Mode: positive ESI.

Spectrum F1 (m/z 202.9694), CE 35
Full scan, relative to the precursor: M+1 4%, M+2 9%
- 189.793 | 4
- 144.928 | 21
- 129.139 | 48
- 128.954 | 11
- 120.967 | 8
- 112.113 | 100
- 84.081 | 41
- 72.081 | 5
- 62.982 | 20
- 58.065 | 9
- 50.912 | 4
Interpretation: Probably not a sample metabolite as such: salt cluster ion, C4H6O4Na2K+. A better scan would help confirm this. It comes off at 454 s.

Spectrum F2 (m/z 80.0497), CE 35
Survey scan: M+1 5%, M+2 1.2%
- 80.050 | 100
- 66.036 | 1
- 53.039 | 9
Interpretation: Mass differences fit HCN to 53.039. Composition C5H6N+; not identified further. A better scan would help confirm this. It comes off at 454 s.

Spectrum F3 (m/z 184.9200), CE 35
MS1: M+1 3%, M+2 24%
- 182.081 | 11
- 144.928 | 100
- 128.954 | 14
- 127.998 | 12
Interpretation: Reads as inorganic or metal-containing ion. It comes off at 455 s.

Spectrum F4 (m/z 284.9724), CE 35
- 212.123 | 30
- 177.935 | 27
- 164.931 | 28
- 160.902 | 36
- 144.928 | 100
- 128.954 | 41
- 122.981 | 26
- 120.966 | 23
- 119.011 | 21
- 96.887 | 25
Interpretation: Reads as inorganic or metal-containing ion. The spectrum may be mixed. It comes off at 456 s.

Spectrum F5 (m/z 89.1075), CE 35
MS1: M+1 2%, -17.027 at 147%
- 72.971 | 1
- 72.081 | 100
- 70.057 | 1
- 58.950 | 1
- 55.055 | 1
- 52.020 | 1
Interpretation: Mass differences fit NH3 to 72.081. [M+H]+ of C4H12N2; best candidate, uncertain: Putrescine, NCCCCN. Class: Organonitrogen compounds. It comes off at 456 s.
Ranked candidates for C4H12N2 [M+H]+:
  Putrescine, NCCCCN (52%)
  1,1-Dimethylethylenediamine, CN(C)CCN (4%)
  not listed (44%)

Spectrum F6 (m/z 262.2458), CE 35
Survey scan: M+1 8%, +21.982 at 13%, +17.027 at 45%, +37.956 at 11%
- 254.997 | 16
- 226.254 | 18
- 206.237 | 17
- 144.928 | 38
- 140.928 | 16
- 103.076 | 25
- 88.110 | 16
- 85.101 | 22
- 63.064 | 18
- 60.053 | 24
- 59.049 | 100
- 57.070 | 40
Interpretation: C15H33O3+; most likely C15H32O3 as [M+H]+. No structure assigned. The selected precursor is its M+1 isotope peak. It comes off at 456 s.

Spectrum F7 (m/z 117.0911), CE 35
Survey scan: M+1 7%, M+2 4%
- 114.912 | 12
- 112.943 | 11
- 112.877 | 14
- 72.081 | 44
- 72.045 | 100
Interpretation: C6H13O2+; most likely C6H12O2 as [M+H]+. No structure assigned. Some main peaks are unassigned, so the spectrum may be mixed. It comes off at 456 s.

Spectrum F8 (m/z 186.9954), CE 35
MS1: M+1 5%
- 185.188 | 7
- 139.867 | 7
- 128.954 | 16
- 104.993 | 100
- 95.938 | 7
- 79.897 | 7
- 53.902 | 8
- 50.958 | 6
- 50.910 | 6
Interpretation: Reads as inorganic or metal-containing ion. It comes off at 457 s.

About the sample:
Sample origin: Vibrio cholerae
Instrument: Thermo Fusion Orbitrap
Run details: method: hilic pos; material: bacterial cells; strain: N16961 background
Title: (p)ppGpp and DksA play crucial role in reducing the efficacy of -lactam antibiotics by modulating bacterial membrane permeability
